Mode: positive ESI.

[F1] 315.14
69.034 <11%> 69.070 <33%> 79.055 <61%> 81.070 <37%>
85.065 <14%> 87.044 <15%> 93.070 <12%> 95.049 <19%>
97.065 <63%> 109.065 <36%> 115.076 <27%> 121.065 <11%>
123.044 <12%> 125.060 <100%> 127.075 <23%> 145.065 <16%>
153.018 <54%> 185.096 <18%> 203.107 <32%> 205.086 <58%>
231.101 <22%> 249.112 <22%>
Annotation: By mass alone: 125.060 C7H9O2+, 109.065 C7H9O+, 97.065 C6H9O+, 81.070 C6H9+, 79.055 C6H7+. No confident formula. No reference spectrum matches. tR 1.4 min.

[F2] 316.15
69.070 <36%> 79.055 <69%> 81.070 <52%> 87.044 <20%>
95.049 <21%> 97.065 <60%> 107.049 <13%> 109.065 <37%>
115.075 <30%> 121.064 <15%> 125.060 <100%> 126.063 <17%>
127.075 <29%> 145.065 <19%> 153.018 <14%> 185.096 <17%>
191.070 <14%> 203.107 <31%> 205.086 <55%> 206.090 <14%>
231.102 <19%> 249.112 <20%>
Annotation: By mass alone: 125.060 C7H9O2+, 109.065 C7H9O+, 97.065 C6H9O+, 81.070 C6H9+, 79.055 C6H7+. No confident formula. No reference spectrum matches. tR 1.5 min.

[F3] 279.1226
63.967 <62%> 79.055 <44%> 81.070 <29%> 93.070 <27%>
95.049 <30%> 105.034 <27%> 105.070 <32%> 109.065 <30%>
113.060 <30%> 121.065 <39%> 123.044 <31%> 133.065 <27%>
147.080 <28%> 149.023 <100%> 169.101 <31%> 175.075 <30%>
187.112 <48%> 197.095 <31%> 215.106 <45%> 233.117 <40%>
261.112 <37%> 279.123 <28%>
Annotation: By mass alone: 169.101 C13H13+, 123.044 C7H7O2+, 121.065 C8H9O+, 105.070 C8H9+, 79.055 C6H7+. No confident formula. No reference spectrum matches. tR 1.5 min.

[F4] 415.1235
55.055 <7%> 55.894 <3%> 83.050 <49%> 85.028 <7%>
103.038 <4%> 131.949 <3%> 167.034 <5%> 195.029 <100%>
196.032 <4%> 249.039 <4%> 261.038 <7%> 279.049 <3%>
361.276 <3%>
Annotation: By mass alone: 85.028 C4H5O2+, 83.050 C5H7O+. No confident formula. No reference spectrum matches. tR 1.5 min.

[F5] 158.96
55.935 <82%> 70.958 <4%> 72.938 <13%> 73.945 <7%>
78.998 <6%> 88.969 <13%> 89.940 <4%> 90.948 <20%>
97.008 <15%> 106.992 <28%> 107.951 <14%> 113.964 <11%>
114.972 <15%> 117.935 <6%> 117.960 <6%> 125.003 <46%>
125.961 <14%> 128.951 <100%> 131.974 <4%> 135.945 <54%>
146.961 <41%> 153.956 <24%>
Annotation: Reads as inorganic or metal-containing ion. (p = 0.80). tR 1.5 min.

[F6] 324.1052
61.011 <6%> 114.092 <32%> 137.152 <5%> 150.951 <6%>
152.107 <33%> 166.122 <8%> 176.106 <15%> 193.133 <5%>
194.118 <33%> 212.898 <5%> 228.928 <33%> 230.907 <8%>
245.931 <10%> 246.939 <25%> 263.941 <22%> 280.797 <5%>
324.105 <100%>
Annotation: By mass alone: 152.107 C9H14NO+, 114.092 C6H12NO+. No confident formula. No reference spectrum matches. tR 1.5 min.

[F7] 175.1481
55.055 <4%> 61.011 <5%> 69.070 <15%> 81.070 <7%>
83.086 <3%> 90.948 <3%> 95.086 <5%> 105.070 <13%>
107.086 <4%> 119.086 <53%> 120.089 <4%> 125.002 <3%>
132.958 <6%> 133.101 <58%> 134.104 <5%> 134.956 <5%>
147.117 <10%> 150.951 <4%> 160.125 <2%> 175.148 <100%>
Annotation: By mass alone: 147.117 C11H15+, 133.101 C10H13+, 119.086 C9H11+, 105.070 C8H9+, 69.070 C5H9+. No confident formula. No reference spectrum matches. tR 1.5 min.

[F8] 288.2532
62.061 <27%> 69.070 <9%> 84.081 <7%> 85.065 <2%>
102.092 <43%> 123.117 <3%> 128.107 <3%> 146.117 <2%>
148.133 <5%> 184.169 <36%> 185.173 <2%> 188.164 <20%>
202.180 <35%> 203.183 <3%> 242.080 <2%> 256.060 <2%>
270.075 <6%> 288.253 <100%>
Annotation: By mass alone: 128.107 C7H14NO+, 102.092 C5H12NO+, 85.065 C5H9O+, 84.081 C5H10N+, 69.070 C5H9+. No confident formula. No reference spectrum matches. tR 1.5 min.

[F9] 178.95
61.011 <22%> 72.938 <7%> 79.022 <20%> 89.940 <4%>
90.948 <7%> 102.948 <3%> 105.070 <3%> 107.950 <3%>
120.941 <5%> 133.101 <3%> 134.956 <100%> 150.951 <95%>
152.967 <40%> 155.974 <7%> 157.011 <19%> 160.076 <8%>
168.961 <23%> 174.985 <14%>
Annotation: Reads as inorganic or metal-containing ion. (p = 0.80). tR 1.5 min.

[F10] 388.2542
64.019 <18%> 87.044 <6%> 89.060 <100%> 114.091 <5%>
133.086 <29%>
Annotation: By mass alone: 133.086 C6H13O3+, 114.091 C6H12NO+, 89.060 C4H9O2+, 87.044 C4H7O2+, 64.019 C4H2N+. No confident formula. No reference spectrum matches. tR 1.5 min.

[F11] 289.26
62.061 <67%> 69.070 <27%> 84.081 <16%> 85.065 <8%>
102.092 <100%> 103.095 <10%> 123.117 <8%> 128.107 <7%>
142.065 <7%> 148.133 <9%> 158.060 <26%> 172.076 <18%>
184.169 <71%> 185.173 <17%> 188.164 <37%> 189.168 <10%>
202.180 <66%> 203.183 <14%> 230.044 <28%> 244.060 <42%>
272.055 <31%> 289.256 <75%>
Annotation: By mass alone: 148.133 C7H18NO2+, 123.117 C9H15+, 102.092 C5H12NO+, 84.081 C5H10N+, 69.070 C5H9+. No confident formula. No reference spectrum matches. tR 1.6 min.

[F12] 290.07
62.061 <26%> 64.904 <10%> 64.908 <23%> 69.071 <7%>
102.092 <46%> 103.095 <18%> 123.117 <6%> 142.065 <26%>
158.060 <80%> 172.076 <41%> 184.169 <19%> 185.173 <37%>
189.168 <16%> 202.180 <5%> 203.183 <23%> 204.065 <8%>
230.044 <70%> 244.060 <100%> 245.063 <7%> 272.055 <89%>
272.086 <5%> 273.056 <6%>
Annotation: By mass alone: 172.076 C11H10NO+, 158.060 C10H8NO+, 142.065 C10H8N+, 123.117 C9H15+, 102.092 C5H12NO+. No confident formula. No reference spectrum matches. tR 1.6 min.

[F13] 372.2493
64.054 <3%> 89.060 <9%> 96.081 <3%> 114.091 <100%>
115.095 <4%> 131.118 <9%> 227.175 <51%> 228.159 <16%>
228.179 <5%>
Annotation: By mass alone: 131.118 C6H15N2O+, 114.091 C6H12NO+, 89.060 C4H9O2+. No confident formula. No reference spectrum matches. tR 1.6 min.

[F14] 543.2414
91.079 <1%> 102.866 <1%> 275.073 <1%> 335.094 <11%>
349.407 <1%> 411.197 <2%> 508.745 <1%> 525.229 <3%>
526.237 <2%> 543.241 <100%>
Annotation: No confident formula. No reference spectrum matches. tR 1.6 min.

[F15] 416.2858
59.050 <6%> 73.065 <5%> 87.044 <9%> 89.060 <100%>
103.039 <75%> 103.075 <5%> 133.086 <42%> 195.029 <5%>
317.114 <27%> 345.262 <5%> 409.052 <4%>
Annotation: By mass alone: 133.086 C6H13O3+, 103.075 C5H11O2+, 103.039 C4H7O3+, 89.060 C4H9O2+, 87.044 C4H7O2+. No confident formula. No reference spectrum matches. tR 1.6 min.

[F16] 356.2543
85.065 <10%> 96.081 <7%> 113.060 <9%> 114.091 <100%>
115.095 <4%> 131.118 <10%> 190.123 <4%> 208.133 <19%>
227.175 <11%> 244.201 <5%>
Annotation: By mass alone: 131.118 C6H15N2O+, 114.091 C6H12NO+, 113.060 C6H9O2+, 96.081 C6H10N+, 85.065 C5H9O+. No confident formula. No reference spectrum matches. tR 1.6 min.

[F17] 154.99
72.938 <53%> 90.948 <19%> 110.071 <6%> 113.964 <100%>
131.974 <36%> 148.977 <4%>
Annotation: Reads as inorganic or metal-containing ion. (p = 0.80). tR 1.6 min.

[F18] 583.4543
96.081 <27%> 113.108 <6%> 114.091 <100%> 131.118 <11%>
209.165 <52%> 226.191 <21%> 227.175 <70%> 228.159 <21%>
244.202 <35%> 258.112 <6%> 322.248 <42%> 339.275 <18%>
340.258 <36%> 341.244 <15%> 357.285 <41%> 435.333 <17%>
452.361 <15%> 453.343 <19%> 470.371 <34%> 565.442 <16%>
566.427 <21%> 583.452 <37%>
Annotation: By mass alone: 114.091 C6H12NO+, 113.108 C6H13N2+, 96.081 C6H10N+. No confident formula. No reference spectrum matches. tR 1.6 min.

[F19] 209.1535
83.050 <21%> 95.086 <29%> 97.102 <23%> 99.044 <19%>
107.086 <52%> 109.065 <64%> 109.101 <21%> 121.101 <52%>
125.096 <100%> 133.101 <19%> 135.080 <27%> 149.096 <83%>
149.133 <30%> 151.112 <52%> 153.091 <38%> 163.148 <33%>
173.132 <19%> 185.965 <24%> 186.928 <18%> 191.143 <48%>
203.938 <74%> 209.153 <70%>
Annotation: By mass alone: 151.112 C10H15O+, 149.096 C10H13O+, 125.096 C8H13O+, 109.065 C7H9O+, 107.086 C8H11+. No confident formula. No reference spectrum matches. tR 1.7 min.

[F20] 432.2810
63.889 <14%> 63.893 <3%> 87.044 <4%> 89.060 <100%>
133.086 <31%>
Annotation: By mass alone: 133.086 C6H13O3+, 89.060 C4H9O2+. No confident formula. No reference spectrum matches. tR 1.7 min.

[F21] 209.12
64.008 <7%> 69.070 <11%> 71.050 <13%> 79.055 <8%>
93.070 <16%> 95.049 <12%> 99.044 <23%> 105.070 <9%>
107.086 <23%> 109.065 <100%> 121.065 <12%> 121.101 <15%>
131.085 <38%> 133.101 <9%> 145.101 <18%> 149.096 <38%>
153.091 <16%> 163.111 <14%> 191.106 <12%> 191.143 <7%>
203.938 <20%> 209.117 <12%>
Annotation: No confident formula. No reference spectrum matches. tR 1.7 min.

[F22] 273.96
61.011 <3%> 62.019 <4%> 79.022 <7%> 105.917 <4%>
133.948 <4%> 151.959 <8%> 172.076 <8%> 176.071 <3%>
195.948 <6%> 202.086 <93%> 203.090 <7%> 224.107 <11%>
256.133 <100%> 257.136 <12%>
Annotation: Reads as inorganic or metal-containing ion. (p = 0.80). tR 1.7 min.

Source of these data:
Organism or sample type: Euphorbiaceae
MS platform: Q-Exactive Plus
Preparation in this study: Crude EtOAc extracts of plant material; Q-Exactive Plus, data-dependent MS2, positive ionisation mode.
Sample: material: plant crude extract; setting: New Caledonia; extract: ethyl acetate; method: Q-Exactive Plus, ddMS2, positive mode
Title: New Caledonian Euphorbiaceae part1
MassIVE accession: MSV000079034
